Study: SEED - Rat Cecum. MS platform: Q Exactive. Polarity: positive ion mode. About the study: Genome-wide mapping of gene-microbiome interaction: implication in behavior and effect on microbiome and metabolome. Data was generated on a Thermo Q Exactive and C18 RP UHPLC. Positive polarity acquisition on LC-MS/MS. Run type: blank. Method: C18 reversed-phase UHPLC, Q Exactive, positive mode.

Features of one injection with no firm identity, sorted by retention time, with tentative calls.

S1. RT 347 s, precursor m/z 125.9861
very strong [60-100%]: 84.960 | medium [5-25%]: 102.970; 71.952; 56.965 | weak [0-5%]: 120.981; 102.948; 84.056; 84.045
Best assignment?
Reads as calcium adduct ion (CaC3H4NO2+).

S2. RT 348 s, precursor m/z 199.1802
very strong [60-100%]: 117.959; 74.097 [C4H12N+] | strong [25-60%]: 116.962; 100.075 [C5H10NO+] | medium [5-25%]: 199.179 [C11H23N2O+ (precursor)]; 158.155; 135.970; 134.972; 133.975; 115.964; 76.933; 75.945
What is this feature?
Ion C11H23N2O+, likely [M+H]+ of C11H22N2O; structure open.
Candidates for C11H22N2O [M+H]+, with the chance of each: 3-cyclohexyl-1,1-diethylurea, CCN(CC)C(=O)NC1CCCCC1: 49% | none of these: 51%

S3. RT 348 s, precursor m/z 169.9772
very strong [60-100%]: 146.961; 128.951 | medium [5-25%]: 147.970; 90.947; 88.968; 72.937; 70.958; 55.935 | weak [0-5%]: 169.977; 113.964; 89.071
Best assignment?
Likely inorganic or metal-containing ion.

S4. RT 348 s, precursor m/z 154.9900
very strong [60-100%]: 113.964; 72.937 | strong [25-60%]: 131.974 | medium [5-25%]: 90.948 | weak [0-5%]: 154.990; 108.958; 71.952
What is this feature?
Likely inorganic or metal-containing ion.

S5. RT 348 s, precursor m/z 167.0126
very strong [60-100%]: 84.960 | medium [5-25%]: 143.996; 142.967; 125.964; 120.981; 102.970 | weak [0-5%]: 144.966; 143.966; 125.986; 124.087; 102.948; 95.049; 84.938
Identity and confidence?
Likely inorganic or metal-containing ion.

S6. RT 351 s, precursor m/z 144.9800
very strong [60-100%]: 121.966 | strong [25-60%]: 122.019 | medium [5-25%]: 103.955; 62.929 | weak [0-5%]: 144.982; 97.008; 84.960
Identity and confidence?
Likely inorganic or metal-containing ion.

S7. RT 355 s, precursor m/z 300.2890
very strong [60-100%]: 282.278 [C18H36NO+] | strong [25-60%]: 300.289 [C18H38NO2+ (precursor)] | medium [5-25%]: 166.878; 100.076 [C5H10NO+] | weak [0-5%]: 60.085
Best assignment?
Ion C18H38NO2+, likely [M+H]+ of C18H37NO2; structure open.

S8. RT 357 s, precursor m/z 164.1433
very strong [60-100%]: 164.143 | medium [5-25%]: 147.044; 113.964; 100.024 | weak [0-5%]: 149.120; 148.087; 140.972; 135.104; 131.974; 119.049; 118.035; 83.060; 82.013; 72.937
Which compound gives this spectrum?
Likely inorganic or metal-containing ion. A better scan would help confirm this.

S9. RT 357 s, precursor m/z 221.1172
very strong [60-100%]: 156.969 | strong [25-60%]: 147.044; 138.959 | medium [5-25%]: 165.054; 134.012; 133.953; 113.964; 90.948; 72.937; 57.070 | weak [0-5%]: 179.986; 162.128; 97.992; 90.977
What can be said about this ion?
Ion C13H17O3+, likely [M+H]+ of C13H16O3; structure open. Much of the strong signal is not assigned to this ion.

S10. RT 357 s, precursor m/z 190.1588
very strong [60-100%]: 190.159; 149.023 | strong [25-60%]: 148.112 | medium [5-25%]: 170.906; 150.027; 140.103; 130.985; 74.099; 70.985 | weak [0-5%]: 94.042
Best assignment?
Composition C13H20N+; not identified further. A better scan would help confirm this.

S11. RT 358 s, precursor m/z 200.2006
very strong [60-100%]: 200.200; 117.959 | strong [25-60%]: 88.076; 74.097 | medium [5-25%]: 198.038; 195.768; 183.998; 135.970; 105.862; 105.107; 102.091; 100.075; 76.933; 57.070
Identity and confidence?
Ion C12H26NO+, likely [M+H]+ of C12H25NO; structure open.

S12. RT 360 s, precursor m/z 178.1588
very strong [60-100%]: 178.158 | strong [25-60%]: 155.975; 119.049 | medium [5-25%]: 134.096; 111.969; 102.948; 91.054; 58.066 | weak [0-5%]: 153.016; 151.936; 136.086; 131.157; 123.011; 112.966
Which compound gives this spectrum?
Ion formula probably C12H20N+.

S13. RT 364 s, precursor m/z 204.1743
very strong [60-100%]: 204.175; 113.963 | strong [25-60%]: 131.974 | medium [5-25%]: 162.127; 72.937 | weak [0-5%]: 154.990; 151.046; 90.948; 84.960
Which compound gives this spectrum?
Ion formula probably C14H22N+. Another ion of the same compound would help confirm this. Much of the strong signal is not assigned to this ion.

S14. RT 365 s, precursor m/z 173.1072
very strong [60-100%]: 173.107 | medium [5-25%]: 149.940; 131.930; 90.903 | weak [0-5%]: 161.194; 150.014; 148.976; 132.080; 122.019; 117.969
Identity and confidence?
Likely inorganic or metal-containing ion.

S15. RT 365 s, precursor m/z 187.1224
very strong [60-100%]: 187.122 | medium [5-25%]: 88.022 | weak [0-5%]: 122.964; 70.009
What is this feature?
Composition C12H15N2+; not identified further. A better scan would help confirm this.

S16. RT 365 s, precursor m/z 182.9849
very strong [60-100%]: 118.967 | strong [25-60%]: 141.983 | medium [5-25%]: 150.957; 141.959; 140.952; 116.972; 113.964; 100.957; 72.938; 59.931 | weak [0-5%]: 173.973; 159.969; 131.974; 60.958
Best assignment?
Likely inorganic or metal-containing ion.

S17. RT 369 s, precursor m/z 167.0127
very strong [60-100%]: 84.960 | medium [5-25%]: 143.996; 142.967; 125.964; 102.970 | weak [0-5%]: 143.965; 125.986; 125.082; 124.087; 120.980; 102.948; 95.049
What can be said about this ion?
Likely inorganic or metal-containing ion.

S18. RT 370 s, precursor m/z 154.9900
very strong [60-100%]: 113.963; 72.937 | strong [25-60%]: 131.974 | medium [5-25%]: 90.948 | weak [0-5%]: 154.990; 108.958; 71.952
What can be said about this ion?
Likely inorganic or metal-containing ion.

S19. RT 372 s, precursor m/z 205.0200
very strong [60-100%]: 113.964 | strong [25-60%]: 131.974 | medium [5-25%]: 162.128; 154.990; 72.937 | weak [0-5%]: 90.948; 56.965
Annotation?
Likely inorganic or metal-containing ion.

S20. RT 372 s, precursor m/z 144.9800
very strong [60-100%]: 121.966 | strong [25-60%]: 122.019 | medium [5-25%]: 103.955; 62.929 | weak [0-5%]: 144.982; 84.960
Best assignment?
Likely inorganic or metal-containing ion.

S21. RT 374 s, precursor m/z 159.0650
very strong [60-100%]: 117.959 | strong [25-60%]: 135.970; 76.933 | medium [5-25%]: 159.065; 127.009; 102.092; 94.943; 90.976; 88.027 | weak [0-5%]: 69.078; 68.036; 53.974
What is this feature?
Likely inorganic or metal-containing ion.

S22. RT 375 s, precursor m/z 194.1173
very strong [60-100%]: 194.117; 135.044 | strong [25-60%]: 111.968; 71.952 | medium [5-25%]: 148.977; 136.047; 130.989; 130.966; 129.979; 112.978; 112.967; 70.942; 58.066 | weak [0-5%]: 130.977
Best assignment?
Ion C11H16NO2+, likely [M]+ of C11H16NO2; structure open.

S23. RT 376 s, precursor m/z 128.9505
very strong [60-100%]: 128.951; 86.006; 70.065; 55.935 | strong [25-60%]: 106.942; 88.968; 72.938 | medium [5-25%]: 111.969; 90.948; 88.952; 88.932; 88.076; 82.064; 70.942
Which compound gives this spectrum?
Reads as iron adduct ion (FeC2H3NO2+).

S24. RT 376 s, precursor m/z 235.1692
very strong [60-100%]: 235.168 [C15H23O2+ (precursor)] | strong [25-60%]: 179.107 [C11H15O2+]; 57.070 [C4H9+] | weak [0-5%]: 191.076; 178.156; 140.158; 59.902
Best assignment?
Tentatively 3,5-Ditert-butyl-4-hydroxybenzaldehyde, CC(C)(C)c1cc(C=O)cc(C(C)(C)C)c1O or a related isomer (C15H22O2, [M+H]+).
Candidates for C15H22O2 [M+H]+, with the chance of each: 3,5-Ditert-butyl-4-hydroxybenzaldehyde, CC(C)(C)c1cc(C=O)cc(C(C)(C)C)c1O: 47% | 3,5-Di-tert-butylsalicylaldehyde, CC(C)(C)c1cc(C=O)c(O)c(C(C)(C)C)c1: 8% | none of these: 45%

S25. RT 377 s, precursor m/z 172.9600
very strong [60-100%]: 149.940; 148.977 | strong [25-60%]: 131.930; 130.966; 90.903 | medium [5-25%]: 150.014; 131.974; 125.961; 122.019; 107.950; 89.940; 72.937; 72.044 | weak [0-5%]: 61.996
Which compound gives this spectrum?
Likely inorganic or metal-containing ion.

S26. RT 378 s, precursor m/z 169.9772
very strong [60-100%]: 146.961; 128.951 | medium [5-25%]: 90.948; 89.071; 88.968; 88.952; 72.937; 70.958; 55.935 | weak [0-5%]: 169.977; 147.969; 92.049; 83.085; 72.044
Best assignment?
Likely inorganic or metal-containing ion.

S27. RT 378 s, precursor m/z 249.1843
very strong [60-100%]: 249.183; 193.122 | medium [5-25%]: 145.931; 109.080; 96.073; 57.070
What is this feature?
Ranked ion formulas (unconfirmed): C16H25O2+ (61% of fragment height). Precursor loses C4H8 to 193.122.

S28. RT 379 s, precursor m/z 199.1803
very strong [60-100%]: 74.097 [C4H12N+] | strong [25-60%]: 117.960; 100.076 [C5H10NO+] | medium [5-25%]: 199.180 [C11H23N2O+ (precursor)]; 181.214; 158.132; 135.970; 134.972; 116.962; 79.025; 75.945
What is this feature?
Ion C11H23N2O+, likely [M+H]+ of C11H22N2O; structure open. Likely class: Organic carbonic acids and derivatives.
Candidates for C11H22N2O [M+H]+, with the chance of each: 3-cyclohexyl-1,1-diethylurea, CCN(CC)C(=O)NC1CCCCC1: 49% | none of these: 51%

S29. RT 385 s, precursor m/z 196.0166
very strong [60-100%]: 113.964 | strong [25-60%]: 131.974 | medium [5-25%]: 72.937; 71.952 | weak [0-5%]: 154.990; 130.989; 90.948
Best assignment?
Likely inorganic or metal-containing ion.
